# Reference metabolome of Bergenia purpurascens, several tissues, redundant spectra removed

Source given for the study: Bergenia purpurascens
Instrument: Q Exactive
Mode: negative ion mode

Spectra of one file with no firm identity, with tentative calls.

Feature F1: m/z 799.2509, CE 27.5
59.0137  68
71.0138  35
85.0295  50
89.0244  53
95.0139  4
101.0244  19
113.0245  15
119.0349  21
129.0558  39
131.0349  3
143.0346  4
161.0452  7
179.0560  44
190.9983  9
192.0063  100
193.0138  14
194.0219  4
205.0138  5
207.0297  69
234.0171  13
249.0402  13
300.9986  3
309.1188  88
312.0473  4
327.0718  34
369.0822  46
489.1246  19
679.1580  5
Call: Low-mass fragments fit 129.0558 C6H9O3-, 119.0349 C4H7O4-, 113.0245 C5H5O3-, 101.0244 C4H5O3-, 89.0244 C3H5O3-, 85.0295 C4H5O2-, 71.0138 C3H3O2-, 59.0137 C2H3O2-.

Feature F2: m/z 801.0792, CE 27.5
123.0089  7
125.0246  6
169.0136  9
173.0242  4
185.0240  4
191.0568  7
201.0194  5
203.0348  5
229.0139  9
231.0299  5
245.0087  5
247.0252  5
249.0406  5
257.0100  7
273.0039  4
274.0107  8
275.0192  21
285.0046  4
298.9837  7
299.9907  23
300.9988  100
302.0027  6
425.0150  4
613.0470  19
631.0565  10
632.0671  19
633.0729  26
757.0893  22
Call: [M-H]- of C34H26O23; a weak lead is O=C(OC1OC2COC(=O)c3cc(Oc4c(C(=O)O)cc(O)c(O)c4O)c(O)c(O)c3-c3c(cc(O)c(O)c3O)C(=O)OC(C2O)C1O)c1cc(O)c(O)c(O)c1 or something close to it. Estimated probability 0.52.
Peak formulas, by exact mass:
125.0246 C6H5O3-
169.0136 C7H5O5-
191.0568 C7H11O6-
203.0348 C11H7O4-
231.0299 C12H7O5-
247.0252 C12H7O6-
249.0406 C12H9O6-
275.0192 C13H7O7-
613.0470 C27H17O17-
631.0565 C27H19O18-
632.0671 C27H20O18-•
633.0729 C27H21O18-
757.0893 C33H25O21-

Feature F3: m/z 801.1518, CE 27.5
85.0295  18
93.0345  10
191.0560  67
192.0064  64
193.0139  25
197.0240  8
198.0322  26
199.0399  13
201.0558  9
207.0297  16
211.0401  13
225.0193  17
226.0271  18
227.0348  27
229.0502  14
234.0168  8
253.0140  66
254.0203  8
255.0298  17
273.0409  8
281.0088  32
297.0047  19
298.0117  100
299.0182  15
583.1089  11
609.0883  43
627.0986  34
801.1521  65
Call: Low-mass fragments fit 93.0345 C6H5O-, 85.0295 C4H5O2-.

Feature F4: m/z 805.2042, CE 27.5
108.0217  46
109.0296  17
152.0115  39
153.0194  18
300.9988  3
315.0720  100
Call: Tentative composition C33H41O23-. Estimated probability 0.80.
Peak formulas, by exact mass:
108.0217 C6H4O2-•
109.0296 C6H5O2-
152.0115 C7H4O4-•
153.0194 C7H5O4-
315.0720 C13H15O9-

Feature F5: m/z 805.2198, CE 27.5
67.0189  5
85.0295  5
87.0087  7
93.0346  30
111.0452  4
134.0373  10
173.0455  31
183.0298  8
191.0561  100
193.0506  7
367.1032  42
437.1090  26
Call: Tentative composition C37H41O20-. Estimated probability 0.59.
Peak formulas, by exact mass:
67.0189 C4H3O-
85.0295 C4H5O2-
87.0087 C3H3O3-
93.0346 C6H5O-
111.0452 C6H7O2-
173.0455 C7H9O5-
183.0298 C8H7O5-
191.0561 C7H11O6-
193.0506 C10H9O4-
367.1032 C17H19O9-
437.1090 C20H21O11-

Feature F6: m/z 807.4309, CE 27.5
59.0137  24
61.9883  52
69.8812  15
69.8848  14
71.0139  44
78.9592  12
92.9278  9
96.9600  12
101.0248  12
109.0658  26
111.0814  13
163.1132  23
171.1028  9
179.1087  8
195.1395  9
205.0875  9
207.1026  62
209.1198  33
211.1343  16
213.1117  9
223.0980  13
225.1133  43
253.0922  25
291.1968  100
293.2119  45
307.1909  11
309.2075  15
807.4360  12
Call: Low-mass fragments fit 171.1028 C9H15O3-, 163.1132 C11H15O-, 111.0814 C7H11O-, 109.0658 C7H9O-, 101.0248 C4H5O3-, 71.0139 C3H3O2-, 59.0137 C2H3O2-.

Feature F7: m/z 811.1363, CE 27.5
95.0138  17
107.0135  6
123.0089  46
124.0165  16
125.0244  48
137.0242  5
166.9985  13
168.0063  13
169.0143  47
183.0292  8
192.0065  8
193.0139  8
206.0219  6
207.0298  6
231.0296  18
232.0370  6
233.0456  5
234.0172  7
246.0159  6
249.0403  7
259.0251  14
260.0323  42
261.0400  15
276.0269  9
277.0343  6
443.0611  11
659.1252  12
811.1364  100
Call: Tentative composition C37H31O21-. Estimated probability 0.83.
Peak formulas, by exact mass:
95.0138 C5H3O2-
124.0165 C6H4O3-•
125.0244 C6H5O3-
137.0242 C7H5O3-
168.0063 C7H4O5-•
169.0143 C7H5O5-
183.0292 C8H7O5-
193.0139 C9H5O5-
206.0219 C10H6O5-•
207.0298 C10H7O5-
231.0296 C12H7O5-
232.0370 C12H8O5-•
233.0456 C12H9O5-
234.0172 C11H6O6-•
249.0403 C12H9O6-
259.0251 C13H7O6-
260.0323 C13H8O6-•
261.0400 C13H9O6-
276.0269 C13H8O7-•
443.0611 C21H15O11-
659.1252 C30H27O17-
811.1364 C37H31O21- (precursor)

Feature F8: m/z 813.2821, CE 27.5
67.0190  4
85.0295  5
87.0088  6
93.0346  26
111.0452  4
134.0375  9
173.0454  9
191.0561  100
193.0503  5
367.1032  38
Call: Tentative composition C37H49O20-. Estimated probability 0.64.
Peak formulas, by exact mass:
67.0190 C4H3O-
85.0295 C4H5O2-
87.0088 C3H3O3-
93.0346 C6H5O-
111.0452 C6H7O2-
173.0454 C7H9O5-
191.0561 C7H11O6-
193.0503 C10H9O4-
367.1032 C17H19O9-

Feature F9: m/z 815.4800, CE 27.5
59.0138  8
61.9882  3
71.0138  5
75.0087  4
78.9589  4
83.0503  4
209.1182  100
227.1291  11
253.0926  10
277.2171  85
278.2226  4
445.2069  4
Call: Low-mass fragments fit 71.0138 C3H3O2-, 59.0138 C2H3O2-.

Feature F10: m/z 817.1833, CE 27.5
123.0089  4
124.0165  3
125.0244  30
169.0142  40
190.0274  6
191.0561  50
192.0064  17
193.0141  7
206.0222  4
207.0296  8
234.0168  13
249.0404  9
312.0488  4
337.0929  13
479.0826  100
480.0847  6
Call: Tentative composition C37H37O21-. Estimated probability 0.83.
Peak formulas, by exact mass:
125.0244 C6H5O3-
169.0142 C7H5O5-
191.0561 C7H11O6-
193.0141 C9H5O5-
207.0296 C10H7O5-
234.0168 C11H6O6-•
249.0404 C12H9O6-
337.0929 C16H17O8-
479.0826 C21H19O13-

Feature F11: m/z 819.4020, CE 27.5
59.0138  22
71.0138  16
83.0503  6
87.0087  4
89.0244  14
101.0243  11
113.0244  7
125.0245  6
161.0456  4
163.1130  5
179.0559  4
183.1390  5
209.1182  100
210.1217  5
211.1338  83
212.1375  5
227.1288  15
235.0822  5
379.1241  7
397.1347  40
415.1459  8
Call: Low-mass fragments fit 125.0245 C6H5O3-, 113.0244 C5H5O3-, 101.0243 C4H5O3-, 89.0244 C3H5O3-, 83.0503 C5H7O-, 71.0138 C3H3O2-, 59.0138 C2H3O2-.

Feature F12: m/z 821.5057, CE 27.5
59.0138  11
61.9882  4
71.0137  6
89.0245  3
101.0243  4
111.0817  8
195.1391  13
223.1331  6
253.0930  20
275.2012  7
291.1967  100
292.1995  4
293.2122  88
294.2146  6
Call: Low-mass fragments fit 111.0817 C7H11O-, 71.0137 C3H3O2-, 59.0138 C2H3O2-.

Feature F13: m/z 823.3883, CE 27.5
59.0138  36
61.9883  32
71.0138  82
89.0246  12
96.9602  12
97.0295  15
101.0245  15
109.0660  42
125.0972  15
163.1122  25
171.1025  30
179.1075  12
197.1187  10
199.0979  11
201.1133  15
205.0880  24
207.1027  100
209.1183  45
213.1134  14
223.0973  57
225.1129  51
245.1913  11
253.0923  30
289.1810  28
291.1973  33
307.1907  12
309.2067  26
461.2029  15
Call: Low-mass fragments fit 171.1025 C9H15O3-, 125.0972 C8H13O-, 109.0660 C7H9O-, 101.0245 C4H5O3-, 97.0295 C5H5O2-, 89.0246 C3H5O3-, 71.0138 C3H3O2-, 59.0138 C2H3O2-.

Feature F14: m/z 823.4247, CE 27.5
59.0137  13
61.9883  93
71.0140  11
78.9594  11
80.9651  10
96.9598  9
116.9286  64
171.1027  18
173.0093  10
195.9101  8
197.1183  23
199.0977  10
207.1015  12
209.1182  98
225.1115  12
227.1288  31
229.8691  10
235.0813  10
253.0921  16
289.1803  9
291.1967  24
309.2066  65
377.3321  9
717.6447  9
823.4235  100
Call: Low-mass fragments fit 173.0093 C6H5O6-, 171.1027 C9H15O3-, 71.0140 C3H3O2-, 59.0137 C2H3O2-.

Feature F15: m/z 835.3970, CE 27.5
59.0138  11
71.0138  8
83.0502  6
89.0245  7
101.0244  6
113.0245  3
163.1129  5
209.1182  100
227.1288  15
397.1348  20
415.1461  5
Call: Low-mass fragments fit 101.0244 C4H5O3-, 89.0245 C3H5O3-, 83.0502 C5H7O-, 71.0138 C3H3O2-, 59.0138 C2H3O2-.

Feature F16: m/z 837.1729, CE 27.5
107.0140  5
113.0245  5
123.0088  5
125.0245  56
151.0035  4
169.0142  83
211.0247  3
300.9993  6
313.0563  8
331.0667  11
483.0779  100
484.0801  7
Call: Likely formula C35H36O21 ([M+HCOO]-, ion C36H37O23-). Estimated probability 0.71.
Peak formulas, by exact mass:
113.0245 C5H5O3-
125.0245 C6H5O3-
169.0142 C7H5O5-
313.0563 C13H13O9-
331.0667 C13H15O10-
483.0779 C20H19O14-

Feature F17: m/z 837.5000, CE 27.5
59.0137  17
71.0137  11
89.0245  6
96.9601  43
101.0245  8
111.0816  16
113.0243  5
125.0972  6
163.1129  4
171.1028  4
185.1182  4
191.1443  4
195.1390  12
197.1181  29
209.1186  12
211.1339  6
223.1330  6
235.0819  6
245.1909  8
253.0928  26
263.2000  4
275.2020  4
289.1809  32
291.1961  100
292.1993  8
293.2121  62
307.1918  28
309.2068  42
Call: Low-mass fragments fit 125.0972 C8H13O-, 113.0243 C5H5O3-, 111.0816 C7H11O-, 101.0245 C4H5O3-, 89.0245 C3H5O3-, 71.0137 C3H3O2-, 59.0137 C2H3O2-.

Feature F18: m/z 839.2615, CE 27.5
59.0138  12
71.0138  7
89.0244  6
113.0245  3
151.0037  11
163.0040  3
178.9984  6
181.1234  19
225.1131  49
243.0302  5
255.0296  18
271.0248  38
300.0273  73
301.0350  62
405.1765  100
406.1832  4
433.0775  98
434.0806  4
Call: Tentative composition C38H47O21-. Estimated probability 0.78.
Peak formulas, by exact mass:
59.0138 C2H3O2-
71.0138 C3H3O2-
89.0244 C3H5O3-
181.1234 C11H17O2-
225.1131 C12H17O4-
243.0302 C13H7O5-
300.0273 C15H8O7-•
301.0350 C15H9O7-
405.1765 C18H29O10-
433.0775 C20H17O11-

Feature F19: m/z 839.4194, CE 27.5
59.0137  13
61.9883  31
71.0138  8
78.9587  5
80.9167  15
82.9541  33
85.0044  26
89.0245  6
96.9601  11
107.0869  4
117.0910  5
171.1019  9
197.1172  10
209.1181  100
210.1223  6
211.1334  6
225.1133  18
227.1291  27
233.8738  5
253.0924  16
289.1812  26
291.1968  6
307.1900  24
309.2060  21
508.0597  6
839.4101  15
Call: Low-mass fragments fit 89.0245 C3H5O3-, 71.0138 C3H3O2-, 59.0137 C2H3O2-.
